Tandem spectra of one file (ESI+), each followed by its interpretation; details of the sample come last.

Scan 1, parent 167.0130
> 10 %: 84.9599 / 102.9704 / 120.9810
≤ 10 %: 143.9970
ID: Reads as inorganic or metal-containing ion. Estimated probability 0.80. It comes off at 252 s.

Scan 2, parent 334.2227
> 10 %: 95.0492 [C6H7O+] / 95.0855 [C7H11+] / 97.0649 [C6H9O+] / 99.0441 [C5H7O2+] / 101.0601 [C5H9O2+] / 105.0699 [C8H9+] / 107.0858 [C8H11+] / 109.0650 [C7H9O+] / 111.0808 [C7H11O+] / 113.0598 [C6H9O2+] / 115.0753 [C6H11O2+] / 121.1009 [C9H13+] / 123.0804 / 125.0601 [C7H9O2+] / 133.0648 [C9H9O+] / 135.1166 [C10H15+ loss of C6H17NO6] / 137.0959 [C9H13O+ loss of C7H19NO5] / 139.0752 [C8H11O2+ loss of C8H21NO4] / 153.0911 [C9H13O2+ loss of C7H19NO4] / 179.0702 [C10H11O3+ loss of C6H21NO3] / 179.1066 [C11H15O2+ loss of C5H17NO4] / 187.1484 [C14H19+ loss of C2H13NO6] / 213.1113 / 215.1271 [C11H19O4+ loss of C5H13NO2] / 225.1132 / 235.1330 [C14H19O3+ loss of C2H13NO3] / 242.0932 / 253.1063 / 269.1036 / 271.1165 / 281.1382 / 299.1111 / 299.1468 / 316.1275 / 316.1593 / 316.1893
ID: Best ion formula, uncertain: C16H32NO6+. Estimated probability 0.60. It comes off at 268 s.
Structure candidates for C16H28O6 [M+NH4]+, most likely first: CCCCOC1C(C2COC(C)(C)O2)OC2OC(C)(C)OC21 18% | other 82%

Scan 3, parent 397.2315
> 10 %: 199.1118 [C14H15O+ loss of C4H19N2NaO5] / 210.1102 [C9H17NNaO3+ loss of C9H17NO3] / 227.1072 [C15H15O2+ loss of C3H19N2NaO4] / 241.1215 / 315.1229 / 333.1340 / 361.1288
≤ 10 %: 104.9778 / 109.0647 [C7H9O+] / 164.1198 / 171.1174 [C13H15+] / 175.0752 [C11H11O2+] / 177.0918 [C11H13O2+] / 203.1072 [C13H15O2+ loss of C5H19N2NaO4] / 217.1216 [C14H17O2+ loss of C4H17N2NaO4] / 219.1016 / 229.0864 / 234.9731 / 255.1019 / 259.0974 / 261.1112 / 269.0865 / 269.1164 / 273.1124 / 273.1473 / 287.0938 / 287.1313 / 289.1450 / 297.1139 / 305.1409 / 315.0882 / 319.1187 / 333.0968 / 337.1348 / 362.1297 / 379.1400
ID: Best ion formula, uncertain: C18H34N2NaO6+. Estimated probability 0.55. It comes off at 247 s.

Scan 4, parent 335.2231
> 10 %: 80.0547 / 89.0599 / 102.0677 / 133.0861 / 177.1123
≤ 10 %: 87.0443 [C4H7O2+] / 124.0808 / 155.0991 / 164.1045 / 199.1256 / 221.1385
ID: C20H31O4+; most likely C20H30O4 as [M+H]+. No structure assigned. Estimated probability 0.78. It comes off at 284 s.
Structure candidates for C20H30O4 [M+H]+, most likely first: Prostaglandin J2, CCCCCC(O)C=CC1C(=O)C=CC1CC=CCCCC(=O)O 28% | other 72%

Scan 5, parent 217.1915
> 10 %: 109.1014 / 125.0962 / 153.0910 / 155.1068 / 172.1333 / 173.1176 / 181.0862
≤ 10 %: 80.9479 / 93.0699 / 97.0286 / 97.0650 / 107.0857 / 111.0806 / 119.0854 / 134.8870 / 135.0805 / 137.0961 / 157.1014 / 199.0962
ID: Possibly a dimer of the ion at 109.1014. Neutral losses: C2H7N to 172.1333. Fragments with one fitting formula: 172.1333 C9H18NO2+, 109.1014 C8H13+. It comes off at 248 s.

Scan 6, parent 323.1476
> 10 %: 235.1296 / 265.1050 [C12H18NaO5+ loss of C3H6O] / 305.1388 / 323.1482 [C15H24NaO6+ (precursor)]
≤ 10 %: 109.0651 [C7H9O+] / 119.0856 [C9H11+] / 123.0419 [C5H8NaO2+] / 124.0759 / 138.0915 / 143.0858 [C11H11+ loss of C4H13NaO6] / 145.1016 [C11H13+ loss of C4H11NaO6] / 157.1014 [C12H13+ loss of C3H11NaO6] / 159.1169 [C12H15+ loss of C3H9NaO6] / 161.0965 [C11H13O+ loss of C4H11NaO5] / 173.0965 [C12H13O+ loss of C3H11NaO5] / 175.0753 [C11H11O2+ loss of C4H13NaO4] / 175.1120 [C12H15O+ loss of C3H9NaO5] / 177.0898 [C9H14NaO2+ loss of C6H10O4] / 187.1111 [C13H15O+ loss of C2H9NaO5] / 189.0906 [C12H13O2+ loss of C3H11NaO4] / 199.1129 [C14H15O+ loss of CH9NaO5] / 203.1072 [C13H15O2+ loss of C2H9NaO4] / 215.1424 / 217.0861 [C13H13O3+ loss of C2H11NaO3] / 217.1232 [C14H17O2+ loss of CH7NaO4] / 219.1005 / 231.1018 [C14H15O3+ loss of CH9NaO3] / 241.1234 / 245.1175 [C15H17O3+ loss of H7NaO3] / 259.0974 / 259.1337 / 277.1132 / 277.1443 / 287.1292 / 287.1631 / 305.1058
ID: C15H24NaO6+; most likely C15H24O6 as [M+Na]+. No structure assigned. This scan alone may not settle the call. Estimated probability 0.77. It comes off at 274 s.

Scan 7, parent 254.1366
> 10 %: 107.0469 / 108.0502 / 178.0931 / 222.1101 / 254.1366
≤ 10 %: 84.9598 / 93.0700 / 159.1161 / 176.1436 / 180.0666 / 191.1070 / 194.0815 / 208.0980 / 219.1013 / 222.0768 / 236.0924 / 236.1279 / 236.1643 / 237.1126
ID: Best ion formula, uncertain: C11H21NNaO4+. It comes off at 285 s.

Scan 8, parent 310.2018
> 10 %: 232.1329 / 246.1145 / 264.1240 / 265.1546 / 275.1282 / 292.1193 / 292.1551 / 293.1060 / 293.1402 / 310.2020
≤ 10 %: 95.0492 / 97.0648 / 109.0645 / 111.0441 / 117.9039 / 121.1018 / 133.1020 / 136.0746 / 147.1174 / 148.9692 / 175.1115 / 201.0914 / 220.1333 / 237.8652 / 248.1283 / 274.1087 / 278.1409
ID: Best ion formula, uncertain: C17H28NO4+. It comes off at 269 s.

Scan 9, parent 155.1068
> 10 %: 81.0702 [C6H9+ loss of C3H6O2] / 83.0858 [C6H11+ loss of C3H4O2] / 90.9479 / 91.0544 [C7H7+ loss of C2H8O2] / 95.0494 [C6H7O+ loss of C3H8O] / 95.0857 [C7H11+ loss of C2H4O2] / 109.1014 [C8H13+ loss of CH2O2] / 111.0807 [C7H11O+ loss of C2H4O] / 113.9639 / 123.0442 / 131.9744
≤ 10 %: 79.0545 [C6H7+ loss of C3H8O2] / 85.0650 [C5H9O+ loss of C4H6O] / 93.0701 [C7H9+ loss of C2H6O2] / 97.0649 [C6H9O+ loss of C3H6O] / 107.0857 [C8H11+ loss of CH4O2] / 109.0648 [C7H9O+ loss of C2H6O] / 119.0857 [C9H11+ loss of 2 H2O] / 137.0962 [C9H13O+ loss of H2O] / 155.1066 [C9H15O2+ (precursor)]
ID: C9H15O2+; most likely C9H14O2 as [M+H]+. No structure assigned. Estimated probability 0.84. It comes off at 254 s.
Structure candidates for C9H14O2 [M+H]+, most likely first: 4-Oxo-2-nonenal, CCCCCC(=O)C=CC=O 9% | 5-pentyl-3H-furan-2-one, CCCCCC1=CCC(=O)O1 9% | 2-propan-2-ylcyclohexane-1,4-dione, CC(C)C1CC(=O)CCC1=O 3% | other 79%

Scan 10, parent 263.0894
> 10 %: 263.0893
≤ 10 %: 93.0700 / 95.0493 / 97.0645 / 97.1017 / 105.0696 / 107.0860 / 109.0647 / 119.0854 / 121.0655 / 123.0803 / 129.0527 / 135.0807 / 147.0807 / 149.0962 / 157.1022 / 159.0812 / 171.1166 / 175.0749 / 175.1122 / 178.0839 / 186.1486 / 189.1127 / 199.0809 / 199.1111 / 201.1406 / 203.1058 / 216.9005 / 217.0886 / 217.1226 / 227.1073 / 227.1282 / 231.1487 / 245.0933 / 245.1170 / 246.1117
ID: Composition C12H16NaO5+; not identified further. This ion alone may not settle the call. It comes off at 289 s.

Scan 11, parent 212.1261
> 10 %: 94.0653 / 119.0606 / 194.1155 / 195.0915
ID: Neutral losses: H2O to 194.1155. It comes off at 255 s.

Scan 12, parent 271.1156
> 10 %: 207.1018 / 224.9341 / 271.1154 [C11H20NaO6+ (precursor)]
≤ 10 %: 83.0494 [C5H7O+ loss of C6H13NaO5] / 95.0854 [C7H11+ loss of C4H9NaO6] / 97.0650 [C6H9O+ loss of C5H11NaO5] / 99.0444 [C5H7O2+ loss of C6H13NaO4] / 100.1120 / 107.0860 [C8H11+ loss of C3H9NaO6] / 109.0649 [C7H9O+ loss of C4H11NaO5] / 109.1014 [C8H13+ loss of C3H7NaO6] / 111.0804 [C7H11O+ loss of C4H9NaO5] / 119.0861 [C9H11+ loss of C2H9NaO6] / 121.1018 [C9H13+ loss of C2H7NaO6] / 123.0421 [C5H8NaO2+ loss of C6H12O4] / 123.0803 / 125.0587 / 131.0856 [C10H11+ loss of CH9NaO6] / 142.8595 / 145.1017 [C11H13+ loss of H7NaO6] / 147.0804 [C10H11O+ loss of CH9NaO5] / 161.0964 / 163.1115 / 165.0914 [C10H13O2+ loss of CH7NaO4] / 167.0707 [C9H11O3+ loss of C2H9NaO3] / 177.0905 [C11H13O2+ loss of H7NaO4] / 181.0982 / 189.0914 / 193.0853 [C11H13O3+ loss of H7NaO3] / 197.0792 [C8H14NaO4+ loss of C3H6O2] / 217.1237 / 225.1123 / 235.0983 / 235.1328 / 248.0908 / 253.1079
ID: Best ion formula, uncertain: C11H20NaO6+. This scan alone may not settle the call. Estimated probability 0.89. It comes off at 254 s.

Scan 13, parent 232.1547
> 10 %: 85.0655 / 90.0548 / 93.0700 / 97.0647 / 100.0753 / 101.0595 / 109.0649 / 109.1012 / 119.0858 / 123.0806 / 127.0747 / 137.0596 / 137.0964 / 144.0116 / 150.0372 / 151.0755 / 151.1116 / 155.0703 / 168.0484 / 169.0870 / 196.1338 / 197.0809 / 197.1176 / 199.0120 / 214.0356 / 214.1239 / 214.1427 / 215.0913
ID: Best ion formula, uncertain: C11H22NO4+. It comes off at 241 s.

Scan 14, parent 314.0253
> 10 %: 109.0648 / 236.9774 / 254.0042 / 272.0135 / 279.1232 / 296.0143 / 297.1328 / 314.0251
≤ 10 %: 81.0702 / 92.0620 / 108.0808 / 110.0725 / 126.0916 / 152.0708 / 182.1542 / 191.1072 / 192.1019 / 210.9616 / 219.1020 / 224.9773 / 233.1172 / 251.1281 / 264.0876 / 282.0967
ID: Ranked ion formulas (unconfirmed): C6H14NNaO10P+, score 0.28. Neutral losses: H2O to 296.0143, C2H2O to 272.0135, C2H4O2 to 254.0042. Fragments with one fitting formula: 109.0648 C7H9O+, 81.0702 C6H9+. It comes off at 266 s.

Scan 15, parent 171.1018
> 10 %: 83.0858 [C6H11+ loss of C3H4O3] / 88.9528 / 93.0701 [C7H9+ loss of C2H6O3] / 100.1122 / 107.0857 [C8H11+ loss of CH2O2 + H2O] / 111.0806 [C7H11O+ loss of C2H4O2] / 125.0963 [C8H13O+ loss of CH2O2] / 153.0912 [C9H13O2+ loss of H2O]
≤ 10 %: 89.0713 / 97.0076 / 97.0649 [C6H9O+ loss of C3H6O2] / 106.9631 / 111.0441 [C6H7O2+ loss of C3H8O] / 124.9739 / 130.0170 / 147.9450 / 148.0170 / 148.0275
ID: C9H15O3+; most likely C9H14O3 as [M+H]+. No structure assigned. Estimated probability 0.86. It comes off at 261 s.

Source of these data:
Source given for the study: environmental samples
MS platform: Q Exactive
Study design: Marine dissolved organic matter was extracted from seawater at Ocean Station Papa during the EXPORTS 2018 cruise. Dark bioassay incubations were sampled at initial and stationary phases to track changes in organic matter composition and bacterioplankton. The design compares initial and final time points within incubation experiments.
Run details: setting: dark incubation experiment; extract: PPL solid-phase extraction, methanol eluate; time: initial; material: seawater dissolved organic matter extract
Data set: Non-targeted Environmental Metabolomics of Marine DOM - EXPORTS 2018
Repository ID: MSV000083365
